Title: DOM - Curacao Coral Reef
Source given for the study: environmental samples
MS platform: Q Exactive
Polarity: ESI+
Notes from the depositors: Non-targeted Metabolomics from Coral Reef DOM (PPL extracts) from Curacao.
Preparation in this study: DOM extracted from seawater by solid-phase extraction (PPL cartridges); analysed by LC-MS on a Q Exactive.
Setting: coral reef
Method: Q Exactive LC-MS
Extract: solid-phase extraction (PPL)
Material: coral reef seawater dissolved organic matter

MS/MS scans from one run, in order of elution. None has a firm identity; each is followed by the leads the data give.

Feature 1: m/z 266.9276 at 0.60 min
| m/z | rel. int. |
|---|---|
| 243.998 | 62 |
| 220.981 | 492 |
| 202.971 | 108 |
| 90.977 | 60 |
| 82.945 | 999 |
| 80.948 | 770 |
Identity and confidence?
Reads as inorganic or metal-containing ion.

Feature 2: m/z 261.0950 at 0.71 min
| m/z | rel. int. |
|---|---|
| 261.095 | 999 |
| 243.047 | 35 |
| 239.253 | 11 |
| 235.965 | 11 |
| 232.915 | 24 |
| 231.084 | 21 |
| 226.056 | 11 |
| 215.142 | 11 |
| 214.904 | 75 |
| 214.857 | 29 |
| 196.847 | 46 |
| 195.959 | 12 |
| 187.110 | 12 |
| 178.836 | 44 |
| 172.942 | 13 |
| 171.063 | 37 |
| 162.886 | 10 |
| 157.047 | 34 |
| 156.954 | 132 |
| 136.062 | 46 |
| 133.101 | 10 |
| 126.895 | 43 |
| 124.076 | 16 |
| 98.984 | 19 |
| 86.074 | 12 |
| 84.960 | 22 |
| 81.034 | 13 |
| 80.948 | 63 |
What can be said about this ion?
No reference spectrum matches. No confident formula. Losses from the precursor: CH2O to 231.084. By mass alone: 133.101 C10H13+, 124.076 C7H10NO+, 81.034 C5H5O+.

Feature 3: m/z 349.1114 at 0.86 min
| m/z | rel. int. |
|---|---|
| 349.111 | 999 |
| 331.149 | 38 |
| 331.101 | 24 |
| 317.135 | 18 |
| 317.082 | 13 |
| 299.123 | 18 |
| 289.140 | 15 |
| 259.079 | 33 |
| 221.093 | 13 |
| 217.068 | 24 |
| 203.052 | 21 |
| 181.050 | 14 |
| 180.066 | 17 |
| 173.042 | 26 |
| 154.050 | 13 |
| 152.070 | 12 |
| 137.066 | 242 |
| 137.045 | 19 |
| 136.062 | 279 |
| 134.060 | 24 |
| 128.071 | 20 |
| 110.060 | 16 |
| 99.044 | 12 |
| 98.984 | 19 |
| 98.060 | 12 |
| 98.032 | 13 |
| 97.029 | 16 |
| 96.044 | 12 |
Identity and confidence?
Ion formula probably C12H22NaO10+. This ion alone may not settle the call.

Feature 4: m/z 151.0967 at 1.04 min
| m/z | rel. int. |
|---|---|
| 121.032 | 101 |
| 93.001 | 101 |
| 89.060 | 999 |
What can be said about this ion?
Likely Triethylene glycol, OCCOCCOCCO (C6H14O4, [M+H]+). Likely class: Organooxygen compounds.
Peak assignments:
  89.060: C4H9O2+ from *CCOCCO
Candidates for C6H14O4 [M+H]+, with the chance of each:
  Triethylene glycol, OCCOCCOCCO: 0.81
  something else: 0.19

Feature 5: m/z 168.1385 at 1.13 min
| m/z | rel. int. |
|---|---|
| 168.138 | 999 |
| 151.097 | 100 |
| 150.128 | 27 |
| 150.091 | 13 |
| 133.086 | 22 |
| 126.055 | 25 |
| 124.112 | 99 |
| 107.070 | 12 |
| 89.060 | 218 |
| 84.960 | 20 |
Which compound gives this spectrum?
Ion formula probably C10H18NO+.

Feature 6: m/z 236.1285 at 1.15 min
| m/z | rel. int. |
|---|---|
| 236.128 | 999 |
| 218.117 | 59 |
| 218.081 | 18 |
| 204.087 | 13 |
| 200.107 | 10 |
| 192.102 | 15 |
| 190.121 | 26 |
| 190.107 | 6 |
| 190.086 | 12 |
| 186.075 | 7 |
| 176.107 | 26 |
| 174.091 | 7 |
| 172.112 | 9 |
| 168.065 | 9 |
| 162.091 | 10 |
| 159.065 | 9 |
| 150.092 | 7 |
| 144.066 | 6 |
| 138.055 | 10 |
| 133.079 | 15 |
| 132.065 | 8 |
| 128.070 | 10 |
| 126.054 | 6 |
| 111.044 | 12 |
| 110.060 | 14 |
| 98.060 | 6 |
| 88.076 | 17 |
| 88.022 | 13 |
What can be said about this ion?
Composition C13H18NO3+; not identified further.
Peak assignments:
  88.076: C4H10NO+
  98.060: C5H8NO+
  110.060: C6H8NO+
  111.044: C6H7O2+
  126.054: C6H8NO2+
  128.070: C6H10NO2+
  132.065: C5H10NO3+
  138.055: C7H8NO2+ (loss of C6H10O)
  144.066: C6H10NO3+ (loss of C7H8)
  150.092: C9H12NO+ (loss of C4H6O2)
  162.091: C10H12NO+ (loss of C3H6O2)
  168.065: C8H10NO3+ (loss of C5H8)
  172.112: C12H14N+ (loss of CH2O2 + H2O)
  174.091: C11H12NO+ (loss of C2H6O2)
  176.107: C11H14NO+ (loss of C2H4O2)
  190.086: C11H12NO2+ (loss of C2H6O)
  192.102: C11H14NO2+ (loss of C2H4O)
  200.107: C13H14NO+ (loss of 2 H2O)
  236.128: C13H18NO3+ (precursor)

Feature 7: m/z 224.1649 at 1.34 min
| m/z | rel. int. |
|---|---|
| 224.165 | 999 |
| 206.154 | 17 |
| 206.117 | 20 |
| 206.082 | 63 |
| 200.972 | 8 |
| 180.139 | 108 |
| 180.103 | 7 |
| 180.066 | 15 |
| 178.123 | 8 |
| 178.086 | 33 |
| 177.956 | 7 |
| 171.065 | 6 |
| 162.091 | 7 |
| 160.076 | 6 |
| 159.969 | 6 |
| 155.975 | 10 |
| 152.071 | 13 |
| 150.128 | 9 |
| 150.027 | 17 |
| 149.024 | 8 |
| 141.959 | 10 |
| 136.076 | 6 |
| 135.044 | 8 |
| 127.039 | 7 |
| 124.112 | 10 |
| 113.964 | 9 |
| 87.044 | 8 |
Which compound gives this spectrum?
C13H22NO2+; most likely C13H21NO2 as [M+H]+. No structure assigned.

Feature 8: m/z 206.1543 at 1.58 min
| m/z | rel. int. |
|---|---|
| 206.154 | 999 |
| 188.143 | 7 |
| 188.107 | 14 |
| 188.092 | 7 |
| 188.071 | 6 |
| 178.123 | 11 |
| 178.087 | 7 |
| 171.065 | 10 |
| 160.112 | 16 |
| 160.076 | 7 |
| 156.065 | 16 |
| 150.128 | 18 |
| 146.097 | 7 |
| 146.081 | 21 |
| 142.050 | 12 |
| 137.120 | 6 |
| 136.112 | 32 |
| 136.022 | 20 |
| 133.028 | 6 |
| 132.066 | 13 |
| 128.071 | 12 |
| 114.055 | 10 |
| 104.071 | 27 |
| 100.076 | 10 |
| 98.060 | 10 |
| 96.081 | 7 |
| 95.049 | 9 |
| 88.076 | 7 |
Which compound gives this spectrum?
C13H20NO+; most likely C13H19NO as [M+H]+. No structure assigned.
